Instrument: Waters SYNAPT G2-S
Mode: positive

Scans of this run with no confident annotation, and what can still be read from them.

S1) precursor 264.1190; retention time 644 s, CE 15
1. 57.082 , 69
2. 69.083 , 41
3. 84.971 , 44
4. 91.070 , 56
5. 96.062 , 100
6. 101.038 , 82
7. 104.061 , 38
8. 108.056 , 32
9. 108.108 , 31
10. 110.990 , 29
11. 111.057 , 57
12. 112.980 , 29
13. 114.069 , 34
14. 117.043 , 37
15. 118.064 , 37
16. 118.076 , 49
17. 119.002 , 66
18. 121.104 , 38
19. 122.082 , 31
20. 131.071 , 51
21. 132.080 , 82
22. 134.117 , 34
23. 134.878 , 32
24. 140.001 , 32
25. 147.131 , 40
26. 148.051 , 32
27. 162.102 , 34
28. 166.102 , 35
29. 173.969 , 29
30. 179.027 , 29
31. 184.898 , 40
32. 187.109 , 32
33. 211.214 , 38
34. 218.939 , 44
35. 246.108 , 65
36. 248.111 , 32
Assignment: Precursor loses H2O to 246.108, C6H10O4 to 118.064. Low-mass fragments fit 134.117 C6H16NO2+, 131.071 C6H11O3+. No confident formula. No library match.

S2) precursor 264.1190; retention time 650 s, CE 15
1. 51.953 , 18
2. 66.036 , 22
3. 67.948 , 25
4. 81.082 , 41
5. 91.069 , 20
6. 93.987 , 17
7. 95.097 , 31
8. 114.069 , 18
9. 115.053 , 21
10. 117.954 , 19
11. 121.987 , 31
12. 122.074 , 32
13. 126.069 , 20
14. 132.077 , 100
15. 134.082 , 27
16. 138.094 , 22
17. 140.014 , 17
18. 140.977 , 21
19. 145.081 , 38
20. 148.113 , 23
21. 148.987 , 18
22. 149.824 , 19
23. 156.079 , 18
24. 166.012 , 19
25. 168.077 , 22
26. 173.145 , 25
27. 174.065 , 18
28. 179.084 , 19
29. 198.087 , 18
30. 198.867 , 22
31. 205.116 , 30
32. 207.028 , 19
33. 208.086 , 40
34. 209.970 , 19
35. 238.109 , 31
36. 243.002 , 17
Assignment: Precursor loses C5H8O4 to 132.077. No confident formula. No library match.

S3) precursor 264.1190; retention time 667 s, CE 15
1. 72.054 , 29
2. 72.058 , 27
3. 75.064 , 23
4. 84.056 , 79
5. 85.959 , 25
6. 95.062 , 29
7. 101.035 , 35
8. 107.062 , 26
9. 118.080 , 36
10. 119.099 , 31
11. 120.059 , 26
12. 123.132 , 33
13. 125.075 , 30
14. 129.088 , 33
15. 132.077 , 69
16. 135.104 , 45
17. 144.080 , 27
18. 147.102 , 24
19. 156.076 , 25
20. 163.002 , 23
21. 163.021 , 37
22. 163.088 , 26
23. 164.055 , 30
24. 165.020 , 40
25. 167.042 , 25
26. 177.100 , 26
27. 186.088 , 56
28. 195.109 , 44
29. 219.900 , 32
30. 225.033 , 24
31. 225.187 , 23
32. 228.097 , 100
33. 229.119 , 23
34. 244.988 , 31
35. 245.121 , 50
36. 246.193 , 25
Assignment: Precursor loses C5H8O4 to 132.077, C6H12O6 to 84.056. Low-mass fragments fit 156.076 C6H10N3O2+, 147.102 C7H15O3+, 72.054 C2H6N3+. No confident formula. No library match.

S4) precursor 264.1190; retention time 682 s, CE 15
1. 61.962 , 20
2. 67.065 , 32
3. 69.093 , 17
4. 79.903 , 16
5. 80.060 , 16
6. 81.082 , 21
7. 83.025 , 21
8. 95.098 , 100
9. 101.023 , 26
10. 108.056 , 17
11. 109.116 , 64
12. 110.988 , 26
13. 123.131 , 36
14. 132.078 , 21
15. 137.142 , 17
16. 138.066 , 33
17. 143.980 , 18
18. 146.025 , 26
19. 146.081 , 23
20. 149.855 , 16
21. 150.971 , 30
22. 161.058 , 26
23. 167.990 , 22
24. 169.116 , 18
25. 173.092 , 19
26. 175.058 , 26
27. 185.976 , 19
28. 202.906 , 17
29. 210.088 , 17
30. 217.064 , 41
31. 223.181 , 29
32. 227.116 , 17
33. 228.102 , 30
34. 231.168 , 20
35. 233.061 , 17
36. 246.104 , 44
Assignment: Precursor loses 3 H2O to 210.088, C5H8O4 to 132.078. Low-mass fragments fit 146.081 C6H12NO3+, 101.023 C4H5O3+. No confident formula. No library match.

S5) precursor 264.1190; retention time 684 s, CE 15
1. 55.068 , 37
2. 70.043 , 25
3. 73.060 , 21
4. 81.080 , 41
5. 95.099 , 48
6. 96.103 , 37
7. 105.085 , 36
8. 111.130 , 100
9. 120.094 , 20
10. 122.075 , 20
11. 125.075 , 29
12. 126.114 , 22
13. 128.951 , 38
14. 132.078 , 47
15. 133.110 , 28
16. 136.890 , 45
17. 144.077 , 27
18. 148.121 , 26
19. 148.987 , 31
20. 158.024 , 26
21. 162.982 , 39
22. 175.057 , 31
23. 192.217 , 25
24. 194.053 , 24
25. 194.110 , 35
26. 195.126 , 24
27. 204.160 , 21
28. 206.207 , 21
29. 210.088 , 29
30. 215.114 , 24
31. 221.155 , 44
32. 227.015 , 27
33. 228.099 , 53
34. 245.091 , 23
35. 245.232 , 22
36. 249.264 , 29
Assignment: Precursor loses 2 H2O to 228.099, 3 H2O to 210.088, C5H8O4 to 132.078. No confident formula. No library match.

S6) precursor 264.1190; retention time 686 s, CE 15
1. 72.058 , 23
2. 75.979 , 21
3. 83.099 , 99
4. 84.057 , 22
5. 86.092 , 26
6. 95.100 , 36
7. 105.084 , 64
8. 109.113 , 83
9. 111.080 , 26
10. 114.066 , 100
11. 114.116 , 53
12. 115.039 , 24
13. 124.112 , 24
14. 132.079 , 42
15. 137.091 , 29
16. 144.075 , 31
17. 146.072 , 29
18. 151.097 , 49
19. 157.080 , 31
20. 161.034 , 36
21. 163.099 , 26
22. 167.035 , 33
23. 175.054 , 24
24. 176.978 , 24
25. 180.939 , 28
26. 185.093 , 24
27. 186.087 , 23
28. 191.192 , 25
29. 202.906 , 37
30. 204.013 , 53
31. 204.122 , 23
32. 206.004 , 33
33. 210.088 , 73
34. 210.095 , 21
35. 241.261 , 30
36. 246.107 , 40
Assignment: Precursor loses 3 H2O to 210.088, C5H8O4 to 132.079, C6H12O6 to 84.057. Low-mass fragments fit 144.075 C5H10N3O2+, 124.112 C8H14N+, 115.039 C5H7O3+. No confident formula. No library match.

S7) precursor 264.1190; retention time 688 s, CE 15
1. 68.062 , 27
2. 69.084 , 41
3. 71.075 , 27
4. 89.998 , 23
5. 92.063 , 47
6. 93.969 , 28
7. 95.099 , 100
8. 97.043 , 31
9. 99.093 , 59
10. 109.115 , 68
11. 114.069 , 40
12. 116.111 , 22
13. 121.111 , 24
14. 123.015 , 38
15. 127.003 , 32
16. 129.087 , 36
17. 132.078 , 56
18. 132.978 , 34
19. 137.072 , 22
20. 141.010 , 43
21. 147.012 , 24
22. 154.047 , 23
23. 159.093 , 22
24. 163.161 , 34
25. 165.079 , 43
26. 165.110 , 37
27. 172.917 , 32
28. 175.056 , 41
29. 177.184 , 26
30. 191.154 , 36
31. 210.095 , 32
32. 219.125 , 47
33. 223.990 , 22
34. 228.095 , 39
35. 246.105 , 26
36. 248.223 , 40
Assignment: Precursor loses C5H8O4 to 132.078. No confident formula. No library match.

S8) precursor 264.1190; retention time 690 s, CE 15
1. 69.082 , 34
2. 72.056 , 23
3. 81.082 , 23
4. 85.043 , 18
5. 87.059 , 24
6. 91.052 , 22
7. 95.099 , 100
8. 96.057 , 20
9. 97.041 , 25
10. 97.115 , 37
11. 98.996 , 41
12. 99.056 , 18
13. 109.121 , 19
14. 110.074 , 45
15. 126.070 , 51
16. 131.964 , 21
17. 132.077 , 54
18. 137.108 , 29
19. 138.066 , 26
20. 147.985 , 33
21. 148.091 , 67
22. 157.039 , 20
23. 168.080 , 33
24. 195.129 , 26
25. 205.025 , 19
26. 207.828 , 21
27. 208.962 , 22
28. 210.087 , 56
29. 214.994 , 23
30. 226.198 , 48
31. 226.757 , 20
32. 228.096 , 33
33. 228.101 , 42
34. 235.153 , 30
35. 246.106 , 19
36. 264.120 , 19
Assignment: Precursor loses C5H8O4 to 132.077. No confident formula. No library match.

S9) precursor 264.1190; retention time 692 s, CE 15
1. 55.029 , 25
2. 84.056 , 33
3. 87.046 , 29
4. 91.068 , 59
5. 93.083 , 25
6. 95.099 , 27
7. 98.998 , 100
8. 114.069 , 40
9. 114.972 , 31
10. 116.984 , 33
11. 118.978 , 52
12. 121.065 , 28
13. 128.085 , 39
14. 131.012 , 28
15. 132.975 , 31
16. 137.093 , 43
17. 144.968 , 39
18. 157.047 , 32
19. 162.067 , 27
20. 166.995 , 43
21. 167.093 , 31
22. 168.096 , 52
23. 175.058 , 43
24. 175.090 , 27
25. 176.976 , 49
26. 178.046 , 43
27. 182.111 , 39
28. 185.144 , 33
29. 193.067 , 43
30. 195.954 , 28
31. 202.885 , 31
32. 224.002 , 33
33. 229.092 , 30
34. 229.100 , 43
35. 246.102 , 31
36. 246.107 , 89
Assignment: Low-mass fragments fit 121.065 C8H9O+, 55.029 C2H3N2+. No confident formula. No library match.

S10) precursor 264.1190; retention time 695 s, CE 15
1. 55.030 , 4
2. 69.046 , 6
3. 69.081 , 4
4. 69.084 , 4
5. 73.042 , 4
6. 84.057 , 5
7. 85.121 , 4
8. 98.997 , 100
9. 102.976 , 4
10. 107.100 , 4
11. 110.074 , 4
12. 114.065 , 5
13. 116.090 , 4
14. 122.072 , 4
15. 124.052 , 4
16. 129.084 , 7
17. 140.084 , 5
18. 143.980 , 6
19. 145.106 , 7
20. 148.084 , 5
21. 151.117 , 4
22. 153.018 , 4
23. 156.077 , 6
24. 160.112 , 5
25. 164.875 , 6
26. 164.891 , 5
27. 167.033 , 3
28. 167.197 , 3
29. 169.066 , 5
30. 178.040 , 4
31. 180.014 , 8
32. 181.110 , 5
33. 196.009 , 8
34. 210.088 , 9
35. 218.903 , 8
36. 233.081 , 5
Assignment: Low-mass fragments fit 114.065 C4H8N3O+, 69.046 C3H5N2+. No confident formula. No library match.

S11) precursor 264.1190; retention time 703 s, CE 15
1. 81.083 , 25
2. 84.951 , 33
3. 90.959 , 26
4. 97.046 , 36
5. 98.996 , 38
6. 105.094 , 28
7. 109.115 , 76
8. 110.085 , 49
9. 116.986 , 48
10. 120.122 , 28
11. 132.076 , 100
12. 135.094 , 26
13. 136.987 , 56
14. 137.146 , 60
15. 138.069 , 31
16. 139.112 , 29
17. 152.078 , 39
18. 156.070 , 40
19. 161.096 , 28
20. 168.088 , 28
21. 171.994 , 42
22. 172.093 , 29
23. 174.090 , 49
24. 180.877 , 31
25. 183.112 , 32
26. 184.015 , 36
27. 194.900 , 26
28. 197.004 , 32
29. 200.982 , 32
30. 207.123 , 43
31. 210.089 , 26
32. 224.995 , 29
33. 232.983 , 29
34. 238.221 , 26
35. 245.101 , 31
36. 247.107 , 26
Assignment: Precursor loses 3 H2O to 210.089. Low-mass fragments fit 139.112 C9H15O+. No confident formula. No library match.

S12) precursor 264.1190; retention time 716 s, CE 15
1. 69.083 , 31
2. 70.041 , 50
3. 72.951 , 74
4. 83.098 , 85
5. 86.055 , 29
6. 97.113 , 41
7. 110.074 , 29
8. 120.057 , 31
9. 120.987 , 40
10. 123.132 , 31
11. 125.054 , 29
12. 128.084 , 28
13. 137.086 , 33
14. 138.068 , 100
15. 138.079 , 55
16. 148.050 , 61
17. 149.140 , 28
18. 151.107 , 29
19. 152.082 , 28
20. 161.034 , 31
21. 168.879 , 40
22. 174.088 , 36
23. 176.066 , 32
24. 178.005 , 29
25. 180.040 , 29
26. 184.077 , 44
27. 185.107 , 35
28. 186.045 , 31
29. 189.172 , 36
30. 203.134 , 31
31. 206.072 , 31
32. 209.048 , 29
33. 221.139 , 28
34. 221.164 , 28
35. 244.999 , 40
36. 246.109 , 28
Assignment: Precursor loses H2O to 246.109. No confident formula. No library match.

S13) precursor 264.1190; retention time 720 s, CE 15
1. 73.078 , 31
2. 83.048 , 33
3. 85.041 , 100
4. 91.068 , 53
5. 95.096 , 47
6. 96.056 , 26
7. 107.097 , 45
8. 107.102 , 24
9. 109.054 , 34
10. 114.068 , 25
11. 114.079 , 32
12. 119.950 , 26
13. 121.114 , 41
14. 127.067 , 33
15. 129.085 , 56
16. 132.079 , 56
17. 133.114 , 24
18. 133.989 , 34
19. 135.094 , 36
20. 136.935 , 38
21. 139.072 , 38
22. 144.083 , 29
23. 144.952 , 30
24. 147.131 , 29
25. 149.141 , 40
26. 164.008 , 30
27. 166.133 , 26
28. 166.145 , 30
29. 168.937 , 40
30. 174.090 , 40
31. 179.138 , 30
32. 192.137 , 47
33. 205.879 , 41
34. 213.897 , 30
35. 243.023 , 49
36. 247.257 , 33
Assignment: Precursor loses C5H8O4 to 132.079. No confident formula. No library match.

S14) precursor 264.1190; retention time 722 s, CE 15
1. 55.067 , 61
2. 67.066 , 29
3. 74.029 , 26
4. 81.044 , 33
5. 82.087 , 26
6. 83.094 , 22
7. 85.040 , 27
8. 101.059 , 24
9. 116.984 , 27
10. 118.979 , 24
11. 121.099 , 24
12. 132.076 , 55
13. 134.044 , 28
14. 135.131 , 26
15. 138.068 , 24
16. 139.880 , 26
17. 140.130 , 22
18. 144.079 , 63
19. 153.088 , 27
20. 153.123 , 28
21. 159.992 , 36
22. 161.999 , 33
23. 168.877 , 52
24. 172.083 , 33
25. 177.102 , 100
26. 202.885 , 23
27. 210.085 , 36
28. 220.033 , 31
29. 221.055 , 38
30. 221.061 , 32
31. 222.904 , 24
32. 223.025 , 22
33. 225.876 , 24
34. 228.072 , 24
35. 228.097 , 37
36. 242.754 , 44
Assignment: Low-mass fragments fit 85.040 C3H5N2O+, 81.044 C4H5N2+. No confident formula. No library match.

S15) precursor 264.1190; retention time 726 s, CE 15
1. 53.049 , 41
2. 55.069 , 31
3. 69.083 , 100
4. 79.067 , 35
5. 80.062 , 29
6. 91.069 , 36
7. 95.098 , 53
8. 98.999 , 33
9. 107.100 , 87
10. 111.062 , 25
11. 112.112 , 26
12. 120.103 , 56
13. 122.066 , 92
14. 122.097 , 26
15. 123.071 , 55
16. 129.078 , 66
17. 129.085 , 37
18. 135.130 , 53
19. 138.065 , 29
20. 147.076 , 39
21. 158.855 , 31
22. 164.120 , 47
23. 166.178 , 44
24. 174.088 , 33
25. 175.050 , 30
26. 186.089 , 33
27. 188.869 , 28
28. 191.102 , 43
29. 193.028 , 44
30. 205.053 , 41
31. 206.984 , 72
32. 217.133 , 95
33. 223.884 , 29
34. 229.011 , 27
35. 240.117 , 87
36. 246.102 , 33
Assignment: Low-mass fragments fit 147.076 C5H11N2O3+, 122.097 C8H12N+, 112.112 C7H14N+. No confident formula. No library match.
